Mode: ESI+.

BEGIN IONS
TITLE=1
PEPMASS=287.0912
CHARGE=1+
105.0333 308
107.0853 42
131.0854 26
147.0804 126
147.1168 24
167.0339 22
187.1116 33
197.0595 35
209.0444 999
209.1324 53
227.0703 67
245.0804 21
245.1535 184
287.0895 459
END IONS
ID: Tentatively methyl 2-(4-benzoyl-3-hydroxyphenoxy)acetate, COC(=O)COc1ccc(C(=O)c2ccccc2)c(O)c1 (C16H14O5, [M+H]+). Likely class: Benzene and substituted derivatives. Confidence 0.63. Elutes at 16.2 min.
Peak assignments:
- m/z 105.0333 C7H5O+ loss of C9H10O4
- m/z 107.0853 C8H11+ loss of C8H4O5
- m/z 147.0804 C10H11O+ loss of C6H4O4
- m/z 209.0444 C10H9O5+ loss of C6H6
- m/z 227.0703 C14H11O3+ loss of C2H4O2
- m/z 287.0895 C16H15O5+ (precursor)
Chance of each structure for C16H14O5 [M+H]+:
- methyl 2-(4-benzoyl-3-hydroxyphenoxy)acetate, COC(=O)COc1ccc(C(=O)c2ccccc2)c(O)c1, p=0.63
- something else, p=0.37

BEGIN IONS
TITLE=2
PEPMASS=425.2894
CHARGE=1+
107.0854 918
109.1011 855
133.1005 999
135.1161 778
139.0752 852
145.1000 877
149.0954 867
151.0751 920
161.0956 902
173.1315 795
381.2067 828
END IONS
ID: Best ion formula, uncertain: C24H41O6+. Confidence 0.87. Elutes at 16.3 min.
Peak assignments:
- m/z 107.0854 C8H11+
- m/z 109.1011 C8H13+
- m/z 133.1005 C10H13+
- m/z 135.1161 C10H15+
- m/z 139.0752 C8H11O2+
- m/z 149.0954 C10H13O+
- m/z 151.0751 C9H11O2+
- m/z 161.0956 C11H13O+
- m/z 173.1315 C13H17+
Chance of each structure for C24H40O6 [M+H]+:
- muqubilone, CC(=O)CCCC(C)(C)C(=O)CCC(C)=CCCC1(C)CCC(C(C)C(=O)O)OO1, p=0.27
- CC(=O)OCC=C1CCC(OC(C)=O)C(C)(CCCC(C)C(O)CC=C(C)C)OC1, p=0.10
- CCC1C(CCCCCCC2(C)CC(C)(CC(=O)O)OO2)C2C(O)C(O)C=C(C)C12, p=0.04
- something else, p=0.59

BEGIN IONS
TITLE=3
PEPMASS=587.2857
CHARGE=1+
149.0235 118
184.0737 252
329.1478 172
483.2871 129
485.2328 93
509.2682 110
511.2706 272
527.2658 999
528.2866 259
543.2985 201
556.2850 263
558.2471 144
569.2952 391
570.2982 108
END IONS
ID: Best ion formula, uncertain: C33H39N4O6+. Likely class: Tetrapyrroles and derivatives. Confidence 0.65. Elutes at 16.3 min.
Peak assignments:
- m/z 149.0235 C8H5O3+
- m/z 483.2871 C31H37N3O2+•
- m/z 509.2682 C32H35N3O3+•
- m/z 511.2706 C31H35N4O3+ loss of C2H4O3
- m/z 527.2658 C31H35N4O4+ loss of C2H4O2
- m/z 528.2866 C32H38N3O4+ loss of CHNO2
- m/z 558.2471 C31H34N4O6+•
Chance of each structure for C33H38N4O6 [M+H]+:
- CC=C1C(=Cc2[nH]c(C=c3[nH]c(=CC4=NC(=O)C(CC)=C4C)c(C)c3CCC(=O)O)c(CCC(=O)O)c2C)N=C(O)C1C, p=0.29
- CCC1=C(C)C(=O)NC1=Cc1[nH]c(C=c2[nH]c(=CC3=NC(=O)C(C)=C3CC)c(C)c2CCC(=O)O)c(CCC(=O)O)c1C, p=0.06
- CCC1=C(C)C(=O)NC1=Cc1[nH]c(C=c2[nH]c(=CC3=NC(=O)C(C)=C3CC)c(CCC(=O)O)c2C)c(C)c1CCC(=O)O, p=0.05
- something else, p=0.60

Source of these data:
Source given for the study: environmental samples
MS platform: Q Exactive
Preparation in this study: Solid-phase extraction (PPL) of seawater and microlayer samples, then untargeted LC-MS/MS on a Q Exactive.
Setting: seaspray mesocosm
Material: total organic matter
Extract: solid-phase extraction (PPL)
Data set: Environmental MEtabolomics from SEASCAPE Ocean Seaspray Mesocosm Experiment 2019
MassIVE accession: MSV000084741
